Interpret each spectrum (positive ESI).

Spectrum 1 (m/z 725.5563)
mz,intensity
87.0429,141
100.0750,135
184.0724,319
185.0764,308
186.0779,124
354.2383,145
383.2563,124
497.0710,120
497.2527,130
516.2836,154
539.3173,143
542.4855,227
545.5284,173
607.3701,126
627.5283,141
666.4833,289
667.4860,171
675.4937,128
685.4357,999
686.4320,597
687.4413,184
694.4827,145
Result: Tentative composition C41H78N2O6P+. A better scan would help confirm this. tR 9.0 min.

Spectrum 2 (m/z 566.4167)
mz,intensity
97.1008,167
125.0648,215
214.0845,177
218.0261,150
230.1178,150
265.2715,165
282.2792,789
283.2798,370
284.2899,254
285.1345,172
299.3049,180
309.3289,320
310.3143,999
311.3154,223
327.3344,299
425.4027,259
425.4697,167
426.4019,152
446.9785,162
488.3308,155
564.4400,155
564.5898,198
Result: Tentative composition C31H56N3O6+. tR 10.0 min.

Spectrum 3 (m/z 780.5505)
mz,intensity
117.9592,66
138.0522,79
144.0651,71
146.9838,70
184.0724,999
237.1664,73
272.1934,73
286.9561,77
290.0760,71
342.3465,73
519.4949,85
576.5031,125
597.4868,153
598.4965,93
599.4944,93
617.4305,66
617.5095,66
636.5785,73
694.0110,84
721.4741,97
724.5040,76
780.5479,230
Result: Likely formula C44H78NO8P ([M+H]+, ion C44H79NO8P+). Confidence 0.74. tR 9.0 min.
Peak formulas, by exact mass: 144.0651: C6H10NO3+; 146.9838: C4H4O4P+; 184.0724: C5H15NO4P+; 519.4949: C38H63+; 617.4305: C37H62O5P+; 780.5479: precursor

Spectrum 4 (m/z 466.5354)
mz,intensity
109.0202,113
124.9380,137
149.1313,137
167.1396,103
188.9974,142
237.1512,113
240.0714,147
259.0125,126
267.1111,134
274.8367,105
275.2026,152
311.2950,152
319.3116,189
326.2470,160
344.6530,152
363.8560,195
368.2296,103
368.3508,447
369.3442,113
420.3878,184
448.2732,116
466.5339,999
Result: Tentative composition C32H68N+. Some main peaks are unassigned, so the spectrum may be mixed. tR 8.8 min.

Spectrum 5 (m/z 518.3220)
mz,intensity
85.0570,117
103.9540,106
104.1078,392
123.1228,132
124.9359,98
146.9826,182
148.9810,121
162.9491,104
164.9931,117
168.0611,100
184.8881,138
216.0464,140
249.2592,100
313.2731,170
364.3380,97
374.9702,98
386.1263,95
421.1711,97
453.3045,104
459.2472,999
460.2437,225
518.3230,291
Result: Probably LPC 16:0, C24H50NO7P, as [M+Na]+. Confidence 0.90. tR 6.8 min.
Peak formulas, by exact mass: 104.1078: C5H14NO+; 146.9826: C2H5NaO4P+; 164.9931: C2H7NaO5P+; 249.2592: C18H33+; 313.2731: C19H37O3+; 459.2472: C21H41NaO7P+ (loss of C3H9N); 460.2437: C20H40NNaO7P+ (loss of C4H10); 518.3230: precursor

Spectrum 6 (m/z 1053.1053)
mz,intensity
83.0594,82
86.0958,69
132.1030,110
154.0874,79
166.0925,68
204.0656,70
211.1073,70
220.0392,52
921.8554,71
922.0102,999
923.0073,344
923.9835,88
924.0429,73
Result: Small ions: 154.0874 C8H12NO2+, 132.1030 C6H14NO2+, 86.0958 C5H12N+. tR 0.4 min.

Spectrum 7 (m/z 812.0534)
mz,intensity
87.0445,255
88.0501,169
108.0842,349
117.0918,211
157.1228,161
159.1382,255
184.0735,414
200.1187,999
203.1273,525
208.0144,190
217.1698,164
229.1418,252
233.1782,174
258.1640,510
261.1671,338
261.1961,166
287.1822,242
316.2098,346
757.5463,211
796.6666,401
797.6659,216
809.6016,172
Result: Small ions: 117.0918 C6H13O2+, 87.0445 C4H7O2+. tR 10.6 min.

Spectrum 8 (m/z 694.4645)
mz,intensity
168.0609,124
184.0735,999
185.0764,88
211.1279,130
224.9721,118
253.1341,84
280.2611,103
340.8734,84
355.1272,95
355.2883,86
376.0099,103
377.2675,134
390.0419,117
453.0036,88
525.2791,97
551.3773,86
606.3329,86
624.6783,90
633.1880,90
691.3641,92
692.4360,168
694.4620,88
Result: Tentatively the lipid PS 29:0 (C35H68NO10P, [M+H]+). Confidence 0.64. tR 8.1 min.
Peak formulas, by exact mass: 184.0735: C5H15NO4P+; 377.2675: C23H37O4+; 525.2791: C24H46O10P+; 694.4620: precursor

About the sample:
Organism listed for the study: Homo sapiens
Mass spectrometer: maXis
Preparation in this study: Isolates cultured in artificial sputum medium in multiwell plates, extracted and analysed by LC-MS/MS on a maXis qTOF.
Medium: artificial sputum medium
Material: culture
Data set: CF Strains ASM Media
Accession: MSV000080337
